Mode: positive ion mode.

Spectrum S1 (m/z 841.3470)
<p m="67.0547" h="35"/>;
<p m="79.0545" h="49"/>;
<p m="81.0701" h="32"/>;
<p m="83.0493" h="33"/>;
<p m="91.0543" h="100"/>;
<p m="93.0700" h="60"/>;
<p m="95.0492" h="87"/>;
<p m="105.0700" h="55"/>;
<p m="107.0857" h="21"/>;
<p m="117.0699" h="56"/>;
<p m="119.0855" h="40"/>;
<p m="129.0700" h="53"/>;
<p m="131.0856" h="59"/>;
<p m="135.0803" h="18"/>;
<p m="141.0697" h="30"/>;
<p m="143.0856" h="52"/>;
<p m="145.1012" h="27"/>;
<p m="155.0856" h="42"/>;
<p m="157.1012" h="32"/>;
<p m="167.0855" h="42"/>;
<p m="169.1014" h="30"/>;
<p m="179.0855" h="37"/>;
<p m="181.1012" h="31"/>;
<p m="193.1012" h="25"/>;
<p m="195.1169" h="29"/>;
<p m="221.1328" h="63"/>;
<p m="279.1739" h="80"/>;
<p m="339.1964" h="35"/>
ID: Low-mass fragments fit 169.1014 C13H13+, 157.1012 C12H13+, 155.0856 C12H11+, 145.1012 C11H13+, 143.0856 C11H11+, 141.0697 C11H9+, 131.0856 C10H11+, 129.0700 C10H9+, 119.0855 C9H11+, 117.0699 C9H9+, 107.0857 C8H11+, 105.0700 C8H9+, 93.0700 C7H9+, 91.0543 C7H7+, 81.0701 C6H9+, 79.0545 C6H7+, 67.0547 C5H7+. Possible markers: 91.0543 (benzyl or tropylium). Elutes at 215 s.

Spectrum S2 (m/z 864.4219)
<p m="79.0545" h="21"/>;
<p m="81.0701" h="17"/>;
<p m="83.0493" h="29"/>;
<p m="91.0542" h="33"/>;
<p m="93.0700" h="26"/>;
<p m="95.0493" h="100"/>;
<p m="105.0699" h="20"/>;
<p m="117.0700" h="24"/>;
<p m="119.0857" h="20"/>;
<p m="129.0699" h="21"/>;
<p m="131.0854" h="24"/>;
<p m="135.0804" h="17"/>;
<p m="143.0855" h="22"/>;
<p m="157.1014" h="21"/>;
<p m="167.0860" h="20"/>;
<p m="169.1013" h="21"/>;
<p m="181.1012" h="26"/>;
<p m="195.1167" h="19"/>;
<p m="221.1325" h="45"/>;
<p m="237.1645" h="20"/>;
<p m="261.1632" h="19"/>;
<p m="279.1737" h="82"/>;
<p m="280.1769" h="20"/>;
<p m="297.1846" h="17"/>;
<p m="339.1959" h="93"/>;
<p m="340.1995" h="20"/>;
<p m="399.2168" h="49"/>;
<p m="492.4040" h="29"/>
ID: Low-mass fragments fit 169.1013 C13H13+, 157.1014 C12H13+, 143.0855 C11H11+, 131.0854 C10H11+, 129.0699 C10H9+, 119.0857 C9H11+, 117.0700 C9H9+, 105.0699 C8H9+, 93.0700 C7H9+, 91.0542 C7H7+, 81.0701 C6H9+, 79.0545 C6H7+. Possible markers: 91.0542 (benzyl or tropylium). Elutes at 216 s.

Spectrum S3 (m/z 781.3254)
<p m="67.0546" h="35"/> (C5H7+);
<p m="79.0545" h="40"/> (C6H7+);
<p m="81.0701" h="28"/> (C6H9+);
<p m="91.0544" h="88"/> (C7H7+);
<p m="93.0699" h="70"/> (C7H9+);
<p m="95.0491" h="48"/> (C6H7O+);
<p m="105.0700" h="54"/> (C8H9+);
<p m="109.0647" h="22"/> (C7H9O+);
<p m="117.0698" h="64"/> (C9H9+);
<p m="119.0855" h="25"/> (C9H11+);
<p m="121.0648" h="19"/> (C8H9O+);
<p m="129.0699" h="55"/> (C10H9+);
<p m="131.0856" h="55"/> (C10H11+);
<p m="135.0804" h="19"/> (C9H11O+);
<p m="141.0698" h="28"/> (C11H9+);
<p m="143.0857" h="40"/> (C11H11+);
<p m="145.1012" h="23"/> (C11H13+);
<p m="153.0700" h="18"/> (C12H9+);
<p m="155.0857" h="38"/> (C12H11+);
<p m="157.1012" h="45"/> (C12H13+);
<p m="167.0852" h="41"/> (C13H11+);
<p m="169.1010" h="39"/> (C13H13+);
<p m="181.1010" h="27"/> (C14H13+);
<p m="195.1169" h="49"/> (C15H15+);
<p m="196.1237" h="21"/>;
<p m="221.1332" h="26"/> (C17H17+);
<p m="279.1737" h="100"/>;
<p m="280.1768" h="21"/>
ID: Likely formula C36H54O17 ([M+Na]+, ion C36H54NaO17+). Another ion of the same compound would help confirm this. Elutes at 216 s.

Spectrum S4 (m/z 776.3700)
<p m="67.0546" h="13"/> (C5H7+);
<p m="79.0545" h="11"/> (C6H7+);
<p m="81.0701" h="10"/> (C6H9+);
<p m="91.0543" h="27"/> (C7H7+);
<p m="93.0699" h="23"/> (C7H9+);
<p m="95.0492" h="44"/> (C6H7O+);
<p m="105.0699" h="17"/> (C8H9+);
<p m="117.0699" h="23"/> (C9H9+);
<p m="119.0855" h="10"/> (C9H11+);
<p m="129.0699" h="22"/> (C10H9+);
<p m="131.0856" h="18"/> (C10H11+);
<p m="141.0698" h="12"/> (C11H9+);
<p m="143.0856" h="21"/> (C11H11+);
<p m="155.0855" h="18"/> (C12H11+);
<p m="157.1012" h="19"/> (C12H13+);
<p m="167.0856" h="18"/> (C13H11+);
<p m="169.1013" h="20"/> (C13H13+);
<p m="181.1012" h="16"/> (C14H13+);
<p m="193.1009" h="10"/> (C15H13+);
<p m="195.1168" h="28"/> (C15H15+);
<p m="221.1328" h="24"/> (C17H17+);
<p m="237.1637" h="10"/> (C18H21+);
<p m="261.1634" h="13"/> (C20H21+);
<p m="279.1740" h="100"/> (C20H23O+);
<p m="280.1776" h="23"/>;
<p m="339.1958" h="64"/> (C22H27O3+);
<p m="340.1989" h="14"/>;
<p m="399.2162" h="17"/> (C24H31O5+)
ID: Likely formula C36H54O17 ([M+NH4]+, ion C36H58NO17+). Elutes at 216 s.

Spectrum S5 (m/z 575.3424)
<p m="55.0548" h="18"/> (C4H7+);
<p m="67.0546" h="12"/> (C5H7+);
<p m="69.0339" h="6"/> (C4H5O+);
<p m="79.0544" h="9"/> (C6H7+);
<p m="81.0701" h="10"/> (C6H9+);
<p m="83.0857" h="22"/> (C6H11+);
<p m="97.1012" h="69"/> (C7H13+);
<p m="101.0710" h="12"/>;
<p m="107.0855" h="22"/> (C8H11+);
<p m="125.0961" h="100"/> (C8H13O+);
<p m="126.0994" h="6"/>;
<p m="135.0804" h="9"/> (C9H11O+);
<p m="143.1067" h="14"/> (C8H15O2+);
<p m="153.0911" h="16"/> (C9H13O2+);
<p m="171.1015" h="20"/> (C9H15O3+);
<p m="189.1121" h="89"/> (C9H17O4+);
<p m="190.1154" h="7"/>;
<p m="227.1280" h="87"/> (C12H19O4+);
<p m="228.1314" h="10"/>;
<p m="245.1382" h="23"/> (C12H21O5+);
<p m="369.2273" h="32"/> (C20H33O6+);
<p m="370.2306" h="7"/>;
<p m="387.2379" h="41"/> (C20H35O7+);
<p m="388.2414" h="9"/>;
<p m="397.2224" h="8"/> (C21H33O7+);
<p m="415.2328" h="20"/> (C21H35O8+);
<p m="539.3197" h="9"/> (C29H47O9+ (loss of 2 H2O));
<p m="557.3336" h="6"/> (C29H49O10+ (loss of H2O))
ID: Tentative composition C29H51O11+. Elutes at 216 s.

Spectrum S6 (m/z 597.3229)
<p m="55.0547" h="7"/> (C4H7+);
<p m="59.0496" h="17"/> (C3H7O+);
<p m="79.0542" h="8"/> (C6H7+);
<p m="81.0700" h="6"/> (C6H9+);
<p m="83.0856" h="4"/> (C6H11+);
<p m="89.0599" h="25"/> (C4H9O2+);
<p m="93.0696" h="8"/> (C7H9+);
<p m="95.0490" h="3"/> (C6H7O+);
<p m="95.0853" h="9"/> (C7H11+);
<p m="97.0647" h="4"/> (C6H9O+);
<p m="97.1010" h="18"/> (C7H13+);
<p m="107.0853" h="13"/> (C8H11+);
<p m="115.0748" h="7"/> (C6H11O2+);
<p m="119.0853" h="4"/> (C9H11+);
<p m="123.0804" h="6"/> (C8H11O+);
<p m="125.0963" h="25"/> (C8H13O+);
<p m="133.0864" h="14"/> (C6H13O3+);
<p m="133.1008" h="4"/> (C10H13+);
<p m="149.0594" h="4"/> (C9H9O2+);
<p m="171.1017" h="4"/> (C9H15O3+);
<p m="183.1002" h="14"/> (C8H16NaO3+);
<p m="189.1114" h="11"/> (C9H17O4+);
<p m="211.0942" h="28"/> (C9H16NaO4+);
<p m="227.1281" h="25"/> (C12H19O4+);
<p m="409.2192" h="36"/> (C20H34NaO7+);
<p m="410.2227" h="7"/>;
<p m="437.2124" h="8"/> (C21H34NaO8+);
<p m="597.3237" h="100"/> (C29H50NaO11+ precursor)
ID: Tentative composition C29H50NaO11+. Elutes at 216 s.

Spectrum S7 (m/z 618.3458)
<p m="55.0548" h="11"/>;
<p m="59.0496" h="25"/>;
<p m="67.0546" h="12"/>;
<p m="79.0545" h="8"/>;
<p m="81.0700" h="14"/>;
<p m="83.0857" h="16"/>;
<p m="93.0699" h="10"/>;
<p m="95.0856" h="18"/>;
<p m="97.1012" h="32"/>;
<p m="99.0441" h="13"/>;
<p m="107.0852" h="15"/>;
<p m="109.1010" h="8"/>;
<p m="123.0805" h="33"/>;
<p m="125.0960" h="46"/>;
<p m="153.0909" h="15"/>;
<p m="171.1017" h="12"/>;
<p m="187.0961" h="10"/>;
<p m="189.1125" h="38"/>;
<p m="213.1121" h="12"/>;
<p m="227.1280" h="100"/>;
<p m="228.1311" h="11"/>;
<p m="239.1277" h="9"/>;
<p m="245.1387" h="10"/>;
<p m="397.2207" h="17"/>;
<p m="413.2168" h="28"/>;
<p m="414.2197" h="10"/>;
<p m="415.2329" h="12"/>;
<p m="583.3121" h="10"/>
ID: Low-mass fragments fit 109.1010 C8H13+, 107.0852 C8H11+, 97.1012 C7H13+, 95.0856 C7H11+, 93.0699 C7H9+, 83.0857 C6H11+, 81.0700 C6H9+, 79.0545 C6H7+, 67.0546 C5H7+, 59.0496 C3H7O+, 55.0548 C4H7+. Tentative formulas, best first: C30H52NO12+ (score 0.11, explains 96%). Elutes at 217 s.

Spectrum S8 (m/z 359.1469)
<p m="81.0701" h="6"/> (C6H9+);
<p m="91.0542" h="9"/> (C7H7+);
<p m="95.0856" h="8"/> (C7H11+);
<p m="105.0335" h="70"/> (C7H5O+);
<p m="106.0370" h="5"/>;
<p m="107.0855" h="4"/> (C8H11+);
<p m="109.1013" h="6"/> (C8H13+);
<p m="119.0855" h="5"/> (C9H11+);
<p m="121.0284" h="63"/> (C7H5O2+);
<p m="121.1014" h="4"/>;
<p m="122.0319" h="5"/>;
<p m="123.0805" h="6"/> (C8H11O+);
<p m="125.0962" h="6"/> (C8H13O+);
<p m="133.1012" h="4"/> (C10H13+);
<p m="147.0441" h="13"/> (C9H7O2+);
<p m="148.0475" h="10"/>;
<p m="149.0598" h="45"/> (C9H9O2+);
<p m="150.0636" h="6"/>;
<p m="163.0755" h="100"/> (C10H11O2+);
<p m="164.0788" h="9"/>;
<p m="177.0547" h="18"/> (C10H9O3+);
<p m="177.0906" h="7"/> (C11H13O2+);
<p m="179.0703" h="94"/> (C10H11O3+);
<p m="180.0737" h="11"/>;
<p m="183.1015" h="4"/>;
<p m="191.1067" h="4"/>;
<p m="227.1280" h="5"/> (C12H19O4+);
<p m="359.1465" h="50"/> (C18H24NaO6+ precursor)
ID: Likely formula C18H24O6 ([M+Na]+, ion C18H24NaO6+). A better scan would help confirm this. Elutes at 217 s.

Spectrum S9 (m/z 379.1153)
<p m="57.0703" h="4"/> (C4H9+);
<p m="67.0547" h="1"/> (C5H7+);
<p m="69.0702" h="3"/> (C5H9+);
<p m="81.0701" h="2"/> (C6H9+);
<p m="83.0857" h="1"/> (C6H11+);
<p m="89.0600" h="2"/> (C4H9O2+);
<p m="93.0698" h="1"/> (C7H9+);
<p m="95.0855" h="2"/> (C7H11+);
<p m="97.0648" h="2"/> (C6H9O+);
<p m="99.0440" h="2"/> (C5H7O2+);
<p m="99.0804" h="2"/> (C6H11O+);
<p m="105.0336" h="3"/> (C7H5O+);
<p m="107.0856" h="2"/> (C8H11+);
<p m="109.1013" h="2"/> (C8H13+);
<p m="125.0598" h="2"/> (C7H9O2+);
<p m="125.0960" h="2"/> (C8H13O+);
<p m="127.1117" h="3"/> (C8H15O+);
<p m="143.0702" h="5"/> (C7H11O3+);
<p m="149.0603" h="3"/> (C9H9O2+);
<p m="161.0809" h="2"/> (C7H13O4+);
<p m="163.0754" h="3"/> (C10H11O2+);
<p m="199.0964" h="4"/> (C10H15O4+);
<p m="201.1484" h="5"/>;
<p m="217.1064" h="2"/>;
<p m="263.1242" h="1"/>;
<p m="343.2119" h="8"/>;
<p m="344.2150" h="2"/>;
<p m="379.1154" h="100"/> (C20H20NaO6+ precursor)
ID: Likely formula C20H20O6 ([M+Na]+, ion C20H20NaO6+). A better scan would help confirm this. Elutes at 217 s.
Chance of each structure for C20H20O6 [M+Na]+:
12% Pluviatilol, COc1cc(C2OCC3C(c4ccc5c(c4)OCO5)OCC23)ccc1O
88% none of these

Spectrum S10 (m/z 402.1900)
<p m="67.0546" h="22"/> (C5H7+);
<p m="69.0700" h="22"/> (C5H9+);
<p m="71.0857" h="24"/> (C5H11+);
<p m="81.0700" h="38"/> (C6H9+);
<p m="83.0855" h="21"/> (C6H11+);
<p m="85.0647" h="22"/> (C5H9O+);
<p m="93.0697" h="29"/> (C7H9+);
<p m="95.0857" h="52"/> (C7H11+);
<p m="97.0645" h="22"/> (C6H9O+);
<p m="99.0438" h="24"/> (C5H7O2+);
<p m="99.0802" h="30"/> (C6H11O+);
<p m="105.0335" h="49"/> (C7H5O+);
<p m="107.0853" h="36"/> (C8H11+);
<p m="109.0645" h="22"/> (C7H9O+);
<p m="109.1012" h="38"/> (C8H13+);
<p m="111.0801" h="26"/> (C7H11O+);
<p m="119.0851" h="24"/> (C9H11+);
<p m="121.1007" h="34"/> (C9H13+);
<p m="123.0800" h="32"/> (C8H11O+);
<p m="125.0961" h="46"/> (C8H13O+);
<p m="133.1007" h="22"/> (C10H13+);
<p m="141.0906" h="21"/> (C8H13O2+);
<p m="147.0439" h="100"/> (C9H7O2+);
<p m="149.0598" h="86"/> (C9H9O2+);
<p m="151.1117" h="19"/> (C10H15O+);
<p m="163.0747" h="36"/> (C10H11O2+);
<p m="183.1012" h="20"/> (C10H15O3+);
<p m="293.2091" h="26"/>
ID: Tentative composition C22H28NO6+. Another ion of the same compound would help confirm this. Elutes at 218 s.

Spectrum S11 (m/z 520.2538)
<p m="59.0496" h="35"/> (C3H7O+);
<p m="81.0699" h="2"/>;
<p m="89.0598" h="11"/> (C4H9O2+);
<p m="95.0856" h="3"/>;
<p m="99.0441" h="2"/>;
<p m="105.0336" h="24"/> (C7H5O+);
<p m="107.0856" h="2"/>;
<p m="109.0651" h="2"/>;
<p m="109.1013" h="2"/>;
<p m="117.0910" h="24"/> (C6H13O2+);
<p m="123.0805" h="2"/>;
<p m="125.0961" h="3"/>;
<p m="133.1013" h="2"/>;
<p m="137.0597" h="2"/>;
<p m="149.0235" h="31"/> (C8H5O3+);
<p m="149.0598" h="100"/> (C9H9O2+);
<p m="150.0268" h="2"/>;
<p m="150.0633" h="9"/>;
<p m="163.0754" h="70"/> (C10H11O2+);
<p m="164.0789" h="6"/>;
<p m="193.0860" h="28"/> (C11H13O3+);
<p m="194.0897" h="3"/>;
<p m="211.0957" h="2"/>;
<p m="221.1176" h="2"/>;
<p m="237.0761" h="2"/>;
<p m="341.1016" h="4"/>;
<p m="447.3466" h="2"/>;
<p m="492.4084" h="6"/>
ID: Tentative composition C27H38NO9+. Elutes at 218 s.

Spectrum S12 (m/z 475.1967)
<p m="57.0340" h="3"/>;
<p m="59.0496" h="36"/> (C3H7O+);
<p m="79.0544" h="2"/>;
<p m="81.0702" h="2"/>;
<p m="89.0598" h="11"/> (C4H9O2+);
<p m="95.0491" h="2"/>;
<p m="95.0855" h="2"/>;
<p m="99.0803" h="1"/>;
<p m="105.0336" h="41"/> (C7H5O+);
<p m="106.0369" h="3"/>;
<p m="107.0856" h="2"/>;
<p m="109.1012" h="2"/>;
<p m="117.0911" h="12"/> (C6H13O2+);
<p m="133.0648" h="2"/>;
<p m="149.0235" h="31"/> (C8H5O3+);
<p m="149.0598" h="100"/> (C9H9O2+);
<p m="150.0264" h="2"/>;
<p m="150.0632" h="10"/>;
<p m="161.0364" h="5"/>;
<p m="163.0755" h="77"/> (C10H11O2+);
<p m="164.0790" h="9"/>;
<p m="193.0491" h="2"/>;
<p m="193.0861" h="14"/> (C11H13O3+);
<p m="194.0890" h="2"/>;
<p m="223.0946" h="2"/>;
<p m="355.1645" h="3"/>;
<p m="415.1852" h="5"/>;
<p m="447.3452" h="2"/>
ID: [M+H]+ of C25H30O9; a weak lead is O=C(OCCOCCOCCOCCOCCOC(=O)c1ccccc1)C(=O)c1ccccc1 or something close to it. Elutes at 218 s.
Chance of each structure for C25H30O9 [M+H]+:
16% O=C(OCCOCCOCCOCCOCCOC(=O)c1ccccc1)C(=O)c1ccccc1
84% none of these

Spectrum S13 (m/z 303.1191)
<p m="57.0704" h="5"/> (C4H9+);
<p m="67.0546" h="4"/> (C5H7+);
<p m="69.0700" h="4"/> (C5H9+);
<p m="71.0859" h="7"/> (C5H11+);
<p m="81.0701" h="7"/> (C6H9+);
<p m="83.0857" h="4"/> (C6H11+);
<p m="89.0233" h="4"/> (C3H5O3+);
<p m="91.0544" h="9"/> (C7H7+);
<p m="93.0699" h="4"/> (C7H9+);
<p m="95.0855" h="9"/> (C7H11+);
<p m="97.1012" h="4"/> (C7H13+);
<p m="99.0806" h="8"/> (C6H11O+);
<p m="109.1012" h="7"/> (C8H13+);
<p m="111.0441" h="14"/> (C6H7O2+);
<p m="113.0597" h="4"/> (C6H9O2+);
<p m="113.0960" h="5"/> (C7H13O+);
<p m="123.1168" h="5"/> (C9H15+);
<p m="125.0961" h="4"/> (C8H13O+);
<p m="129.0546" h="15"/> (C6H9O3+);
<p m="141.0913" h="8"/> (C8H13O2+);
<p m="149.0598" h="20"/> (C9H9O2+);
<p m="153.0913" h="4"/> (C9H13O2+);
<p m="163.0755" h="10"/> (C10H11O2+);
<p m="169.1222" h="6"/> (C10H17O2+);
<p m="171.0653" h="5"/> (C8H11O4+);
<p m="221.1901" h="6"/>;
<p m="267.1946" h="6"/>;
<p m="303.1200" h="100"/> (C15H20NaO5+ precursor)
ID: Tentative composition C15H20NaO5+. Elutes at 219 s.

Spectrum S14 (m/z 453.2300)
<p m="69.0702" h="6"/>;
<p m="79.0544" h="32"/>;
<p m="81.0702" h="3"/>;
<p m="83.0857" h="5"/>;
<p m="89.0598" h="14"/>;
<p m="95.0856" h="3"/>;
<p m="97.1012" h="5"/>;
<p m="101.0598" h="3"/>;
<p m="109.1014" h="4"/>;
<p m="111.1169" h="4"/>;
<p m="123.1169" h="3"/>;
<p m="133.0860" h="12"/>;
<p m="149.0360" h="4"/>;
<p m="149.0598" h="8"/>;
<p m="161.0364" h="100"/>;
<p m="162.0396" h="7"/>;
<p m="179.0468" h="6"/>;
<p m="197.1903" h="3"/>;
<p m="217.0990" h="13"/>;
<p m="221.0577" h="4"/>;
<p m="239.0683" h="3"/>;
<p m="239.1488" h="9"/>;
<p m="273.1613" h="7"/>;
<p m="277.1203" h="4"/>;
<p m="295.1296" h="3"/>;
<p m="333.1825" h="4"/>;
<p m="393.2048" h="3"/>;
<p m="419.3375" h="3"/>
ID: Low-mass fragments fit 89.0598 C4H9O2+, 79.0544 C6H7+, 69.0702 C5H9+. Elutes at 219 s.

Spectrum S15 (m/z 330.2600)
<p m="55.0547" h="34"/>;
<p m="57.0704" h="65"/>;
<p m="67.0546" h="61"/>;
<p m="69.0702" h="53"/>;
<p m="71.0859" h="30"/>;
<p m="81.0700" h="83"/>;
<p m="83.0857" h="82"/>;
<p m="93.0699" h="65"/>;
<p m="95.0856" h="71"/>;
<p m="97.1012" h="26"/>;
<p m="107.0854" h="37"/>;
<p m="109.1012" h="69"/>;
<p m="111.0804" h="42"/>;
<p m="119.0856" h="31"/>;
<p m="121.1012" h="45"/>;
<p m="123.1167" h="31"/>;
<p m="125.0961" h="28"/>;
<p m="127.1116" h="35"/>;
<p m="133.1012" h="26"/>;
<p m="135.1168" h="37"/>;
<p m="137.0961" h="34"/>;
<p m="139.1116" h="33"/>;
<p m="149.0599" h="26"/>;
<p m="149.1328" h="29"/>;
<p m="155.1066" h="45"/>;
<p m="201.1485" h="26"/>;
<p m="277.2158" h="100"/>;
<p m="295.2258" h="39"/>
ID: Low-mass fragments fit 123.1167 C9H15+, 121.1012 C9H13+, 119.0856 C9H11+, 109.1012 C8H13+, 107.0854 C8H11+, 97.1012 C7H13+, 95.0856 C7H11+, 93.0699 C7H9+, 83.0857 C6H11+, 81.0700 C6H9+, 71.0859 C5H11+, 69.0702 C5H9+, 67.0546 C5H7+, 57.0704 C4H9+, 55.0547 C4H7+. Elutes at 219 s.

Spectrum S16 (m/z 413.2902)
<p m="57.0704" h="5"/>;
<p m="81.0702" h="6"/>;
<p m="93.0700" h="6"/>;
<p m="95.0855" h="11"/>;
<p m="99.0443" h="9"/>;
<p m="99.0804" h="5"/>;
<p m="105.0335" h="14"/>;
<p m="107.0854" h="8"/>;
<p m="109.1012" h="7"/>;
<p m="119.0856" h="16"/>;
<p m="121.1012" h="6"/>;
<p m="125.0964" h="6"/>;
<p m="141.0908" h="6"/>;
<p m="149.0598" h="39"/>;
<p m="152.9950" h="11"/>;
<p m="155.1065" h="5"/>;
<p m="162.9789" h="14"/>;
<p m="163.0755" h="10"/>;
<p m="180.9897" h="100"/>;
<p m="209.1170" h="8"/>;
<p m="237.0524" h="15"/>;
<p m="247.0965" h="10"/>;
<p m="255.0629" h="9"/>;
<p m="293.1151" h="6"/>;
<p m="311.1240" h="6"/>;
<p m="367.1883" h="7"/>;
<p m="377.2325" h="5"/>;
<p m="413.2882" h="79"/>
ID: Tentative composition C23H41O6+. A better scan would help confirm this. Elutes at 219 s.

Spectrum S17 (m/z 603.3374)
<p m="55.0547" h="10"/> (C4H7+);
<p m="67.0546" h="8"/> (C5H7+);
<p m="69.0338" h="4"/>;
<p m="79.0545" h="5"/> (C6H7+);
<p m="81.0701" h="5"/> (C6H9+);
<p m="83.0857" h="13"/> (C6H11+);
<p m="93.0699" h="4"/>;
<p m="97.1012" h="47"/> (C7H13+);
<p m="107.0856" h="14"/> (C8H11+);
<p m="111.0804" h="4"/>;
<p m="125.0961" h="67"/> (C8H13O+);
<p m="126.0996" h="5"/>;
<p m="135.0805" h="7"/> (C9H11O+);
<p m="143.1067" h="5"/> (C8H15O2+);
<p m="153.0910" h="22"/> (C9H13O2+);
<p m="171.1016" h="16"/> (C9H15O3+);
<p m="189.1121" h="58"/> (C9H17O4+);
<p m="190.1154" h="5"/>;
<p m="227.1279" h="100"/> (C12H19O4+);
<p m="228.1314" h="11"/>;
<p m="245.1380" h="12"/> (C12H21O5+);
<p m="379.2116" h="6"/> (C21H31O6+);
<p m="397.2223" h="37"/> (C21H33O7+);
<p m="398.2264" h="8"/>;
<p m="415.2327" h="42"/> (C21H35O8+);
<p m="416.2360" h="9"/>;
<p m="567.3193" h="5"/> (C30H47O10+ (loss of 2 H2O));
<p m="585.3248" h="4"/> (C30H49O11+ (loss of H2O))
ID: Tentative composition C30H51O12+. Elutes at 220 s.

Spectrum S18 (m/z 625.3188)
<p m="55.0548" h="3"/> (C4H7+);
<p m="67.0546" h="3"/>;
<p m="79.0545" h="3"/>;
<p m="81.0702" h="5"/> (C6H9+);
<p m="83.0494" h="2"/>;
<p m="83.0856" h="8"/> (C6H11+);
<p m="89.0597" h="7"/> (C4H9O2+);
<p m="93.0699" h="3"/> (C7H9+);
<p m="95.0856" h="6"/> (C7H11+);
<p m="97.1012" h="23"/> (C7H13+);
<p m="107.0856" h="11"/> (C8H11+);
<p m="109.0647" h="3"/> (C7H9O+);
<p m="109.1010" h="3"/> (C8H13+);
<p m="119.0857" h="5"/> (C9H11+);
<p m="125.0961" h="37"/> (C8H13O+);
<p m="126.0995" h="3"/>;
<p m="133.0858" h="3"/> (C6H13O3+);
<p m="135.0800" h="5"/> (C9H11O+);
<p m="171.1016" h="7"/> (C9H15O3+);
<p m="189.1121" h="19"/> (C9H17O4+);
<p m="211.0942" h="68"/> (C9H16NaO4+);
<p m="212.0984" h="8"/>;
<p m="227.1279" h="35"/> (C12H19O4+);
<p m="228.1314" h="3"/>;
<p m="309.2408" h="3"/>;
<p m="437.2143" h="45"/> (C21H34NaO8+);
<p m="438.2168" h="10"/>;
<p m="625.3192" h="100"/> (C30H50NaO12+ precursor)
ID: Tentative composition C30H50NaO12+. Elutes at 220 s.

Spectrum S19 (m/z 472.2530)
<p m="59.0496" h="16"/> (C3H7O+);
<p m="59.0609" h="98"/> (C2H7N2+);
<p m="67.0546" h="4"/>;
<p m="79.0545" h="3"/>;
<p m="81.0701" h="5"/> (C6H9+);
<p m="93.0700" h="4"/>;
<p m="95.0491" h="6"/> (C6H7O+);
<p m="95.0857" h="6"/> (C7H11+);
<p m="97.0649" h="4"/>;
<p m="98.9755" h="3"/>;
<p m="101.0235" h="8"/> (C4H5O3+);
<p m="105.0335" h="22"/> (C7H5O+);
<p m="107.0857" h="5"/> (C8H11+);
<p m="109.0648" h="3"/>;
<p m="109.1014" h="5"/> (C8H13+);
<p m="111.0804" h="3"/>;
<p m="117.0912" h="4"/>;
<p m="119.0857" h="4"/> (C9H11+);
<p m="123.0803" h="3"/>;
<p m="125.0961" h="3"/>;
<p m="149.0598" h="5"/> (C9H9O2+);
<p m="159.0653" h="27"/> (C7H11O4+);
<p m="163.0754" h="100"/> (C10H11O2+);
<p m="164.0786" h="11"/>;
<p m="173.1319" h="5"/> (C13H17+);
<p m="217.1068" h="3"/>;
<p m="275.1244" h="4"/>;
<p m="275.1491" h="3"/>
ID: Tentative composition C24H34N5O5+. The call may need more than this one scan. Elutes at 220 s.
Chance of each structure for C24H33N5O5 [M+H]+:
7% CCC(C)C(NC(=O)CN)C(=O)N1CCCC1C(=O)NC(Cc1c[nH]c2ccccc12)C(=O)O (in silico)
5% CC(C)CC(NC(=O)CN)C(=O)N1CCCC1C(=O)NC(Cc1c[nH]c2ccccc12)C(=O)O (in silico)
88% none of these

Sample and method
Organism or sample type: Homo sapiens
Acquired on: Q Exactive
Sample metadata: material: oral cavity swab; method: C18 reverse phase, positive ESI, Q Exactive; extract: ethanol-water (9:1); time: day 4
